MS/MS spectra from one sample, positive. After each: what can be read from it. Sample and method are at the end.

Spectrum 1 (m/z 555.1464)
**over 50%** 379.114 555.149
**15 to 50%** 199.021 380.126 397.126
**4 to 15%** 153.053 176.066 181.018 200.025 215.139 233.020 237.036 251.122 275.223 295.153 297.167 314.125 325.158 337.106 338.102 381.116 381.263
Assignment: Best ion formula, uncertain: C26H28NaO12+. Estimated probability 0.77. Retention time: 3.1 min.
Peak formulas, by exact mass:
555.149 C26H28NaO12+ precursor
379.114 C20H20NaO6+
251.122 C12H20NaO4+
215.139 C13H20NaO+

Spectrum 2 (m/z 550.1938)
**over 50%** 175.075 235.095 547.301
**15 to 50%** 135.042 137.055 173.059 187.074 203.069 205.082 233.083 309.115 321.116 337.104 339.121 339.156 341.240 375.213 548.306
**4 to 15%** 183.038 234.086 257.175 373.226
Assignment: Best ion formula, uncertain: C26H32NO12+. Estimated probability 0.55. Retention time: 3.1 min.
Peak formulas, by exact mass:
339.156 C21H23O4+
339.121 C20H19O5+
337.104 C20H17O5+
321.116 C13H21O9+
309.115 C12H21O9+
257.175 C14H25O4+
235.095 C13H15O4+
203.069 C12H11O3+
187.074 C12H11O2+
175.075 C11H11O2+
173.059 C11H9O2+
135.042 C8H7O2+

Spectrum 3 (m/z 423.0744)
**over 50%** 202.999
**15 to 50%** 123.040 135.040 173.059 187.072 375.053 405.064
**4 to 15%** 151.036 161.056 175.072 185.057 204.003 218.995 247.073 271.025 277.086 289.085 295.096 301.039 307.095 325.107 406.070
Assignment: Mass differences fit H2O to 405.064. Formula candidates: C22H16ClN2O5+, score 0.09. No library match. Retention time: 3.1 min.

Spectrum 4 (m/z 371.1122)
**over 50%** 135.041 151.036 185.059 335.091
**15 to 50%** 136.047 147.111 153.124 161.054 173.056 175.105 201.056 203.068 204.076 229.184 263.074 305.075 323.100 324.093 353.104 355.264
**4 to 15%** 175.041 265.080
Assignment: Ion formula C20H19O7+; adduct and structure open. Much of the strong signal is not assigned to this ion. Retention time: 3.2 min.

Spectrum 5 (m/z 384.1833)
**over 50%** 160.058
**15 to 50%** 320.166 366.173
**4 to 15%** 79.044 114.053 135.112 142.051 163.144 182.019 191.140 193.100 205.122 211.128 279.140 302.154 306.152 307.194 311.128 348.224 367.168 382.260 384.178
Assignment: Mass differences fit H2O to 366.173, CH2O2 + H2O to 320.166. No confident formula. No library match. Retention time: 3.2 min.

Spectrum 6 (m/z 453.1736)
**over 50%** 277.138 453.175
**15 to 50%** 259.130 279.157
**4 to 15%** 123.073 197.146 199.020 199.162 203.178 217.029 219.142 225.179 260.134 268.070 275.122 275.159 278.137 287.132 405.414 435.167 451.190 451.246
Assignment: Best ion formula, uncertain: C20H30NaO10+. Estimated probability 0.57. Retention time: 3.3 min.
Peak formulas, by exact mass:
453.175 C20H30NaO10+ precursor
287.132 C10H23O9+
277.138 C14H22NaO4+
275.159 C15H24NaO3+
275.122 C14H20NaO4+
225.179 C12H26NaO2+
199.020 C6H8NaO6+

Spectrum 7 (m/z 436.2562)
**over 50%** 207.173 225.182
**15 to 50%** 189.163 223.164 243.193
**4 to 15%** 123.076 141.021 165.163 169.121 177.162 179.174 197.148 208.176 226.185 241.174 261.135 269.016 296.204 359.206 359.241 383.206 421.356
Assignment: Best ion formula, uncertain: C20H38NO9+. Another ion of the same compound would help confirm this. Estimated probability 0.62. Retention time: 3.4 min.
Peak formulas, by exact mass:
383.206 C20H31O7+ loss of 2 H2O + NH3
359.241 C19H35O6+ loss of CH3NO3
359.206 C18H31O7+ loss of C2H7NO2
296.204 C13H30NO6+
243.193 C14H27O3+
225.182 C14H25O2+
207.173 C14H23O+
189.163 C14H21+
177.162 C13H21+
169.121 C10H17O2+
165.163 C12H21+

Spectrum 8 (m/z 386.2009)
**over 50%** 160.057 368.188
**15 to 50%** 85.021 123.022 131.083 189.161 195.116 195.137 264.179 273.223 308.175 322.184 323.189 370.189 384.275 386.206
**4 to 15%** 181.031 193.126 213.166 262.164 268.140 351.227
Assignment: Mass differences fit H2O to 368.188, CH2O2 + H2O to 322.184. No confident formula. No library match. Retention time: 3.4 min.

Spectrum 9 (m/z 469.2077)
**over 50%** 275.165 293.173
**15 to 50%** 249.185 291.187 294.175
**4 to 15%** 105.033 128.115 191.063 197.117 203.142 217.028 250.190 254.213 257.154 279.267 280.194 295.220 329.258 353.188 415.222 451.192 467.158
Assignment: Mass differences fit H2O to 451.192, C6H8O6 to 293.173. No confident formula. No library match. Retention time: 3.5 min.

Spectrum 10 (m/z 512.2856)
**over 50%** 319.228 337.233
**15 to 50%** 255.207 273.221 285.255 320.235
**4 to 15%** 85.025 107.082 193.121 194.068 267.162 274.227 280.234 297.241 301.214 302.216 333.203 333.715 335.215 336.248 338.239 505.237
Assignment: Best ion formula, uncertain: C26H42NO9+. Estimated probability 0.53. Retention time: 3.5 min.
Peak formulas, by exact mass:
337.233 C20H33O4+
333.203 C20H29O4+
320.235 C23H30N+
301.214 C20H29O2+
297.241 C18H33O3+
285.255 C21H33+
273.221 C19H29O+
255.207 C19H27+
193.121 C12H17O2+

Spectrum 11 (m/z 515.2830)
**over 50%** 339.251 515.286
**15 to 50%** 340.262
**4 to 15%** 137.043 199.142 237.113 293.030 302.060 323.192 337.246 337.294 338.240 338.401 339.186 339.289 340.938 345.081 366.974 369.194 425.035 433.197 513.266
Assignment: [2M+Na]+ of C12H22O5; best candidate, uncertain: dibutyl (s)-malate, CCCCOC(=O)CC(O)C(=O)OCCCC. Another ion of the same compound would help confirm this. Estimated probability 0.55. Retention time: 3.7 min.
Peak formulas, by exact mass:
515.286 C24H44NaO10+ precursor
345.081 C12H18NaO10+
339.289 C21H39O3+
237.113 C13H17O4+
137.043 C4H9O5+

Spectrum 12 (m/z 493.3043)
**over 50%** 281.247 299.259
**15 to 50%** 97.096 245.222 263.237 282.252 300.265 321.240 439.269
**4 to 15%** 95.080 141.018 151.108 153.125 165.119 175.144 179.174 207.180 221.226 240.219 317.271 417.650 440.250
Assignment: Mass differences fit 3 H2O to 439.269, C6H8O6 to 317.271. No confident formula. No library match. Retention time: 3.8 min.

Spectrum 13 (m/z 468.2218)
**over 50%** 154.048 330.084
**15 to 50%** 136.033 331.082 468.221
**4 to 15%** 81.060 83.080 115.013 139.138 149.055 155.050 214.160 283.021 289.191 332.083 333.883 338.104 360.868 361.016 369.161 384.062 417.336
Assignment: Best ion formula, uncertain: C23H34NO9+. The call may need more than this one scan. Retention time: 4.1 min.

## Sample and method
Species: Homo sapiens
Mass spectrometer: maXis
Material: urine
Clinical group: healthy
Title: DrugMetabolism
